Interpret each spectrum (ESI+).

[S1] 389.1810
187.1117 (100) = C13H15O+
155.0702 (72)
149.0234 (70) = C8H5O3+
389.1814 (26) = precursor
173.0809 (22) = C8H13O4+
188.1150 (16)
217.1069 (13) = C10H17O5+
111.0443 (12) = C6H7O2+
269.1896 (9)
156.0736 (8)
[M+H]+ of C18H28O9; best candidate, uncertain: 1,4,7,14,17-pentaoxacyclotricosane-8,13,18,23-tetrone, O=C1CCCCC(=O)OCCOC(=O)CCCCC(=O)OCCOCCO1. This scan alone may not settle the call. RT = 5.3 min.
Chance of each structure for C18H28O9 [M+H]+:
60% 1,4,7,14,17-pentaoxacyclotricosane-8,13,18,23-tetrone, O=C1CCCCC(=O)OCCOC(=O)CCCCC(=O)OCCOCCO1
40% something else

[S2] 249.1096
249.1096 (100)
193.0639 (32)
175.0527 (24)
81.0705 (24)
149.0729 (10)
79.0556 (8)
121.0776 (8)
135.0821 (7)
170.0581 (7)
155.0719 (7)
Ion C12H18NaO4+, likely [M+Na]+ of C12H18O4; structure open. RT = 5.3 min

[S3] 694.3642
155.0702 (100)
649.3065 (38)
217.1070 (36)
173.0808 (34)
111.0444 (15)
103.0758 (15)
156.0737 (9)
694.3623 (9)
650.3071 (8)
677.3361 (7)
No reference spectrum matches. Formula: undetermined. Precursor loses C2H7N to 649.3065. RT = 5.4 min

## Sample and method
Sample origin: Homo sapiens
Instrument: Q Exactive
Study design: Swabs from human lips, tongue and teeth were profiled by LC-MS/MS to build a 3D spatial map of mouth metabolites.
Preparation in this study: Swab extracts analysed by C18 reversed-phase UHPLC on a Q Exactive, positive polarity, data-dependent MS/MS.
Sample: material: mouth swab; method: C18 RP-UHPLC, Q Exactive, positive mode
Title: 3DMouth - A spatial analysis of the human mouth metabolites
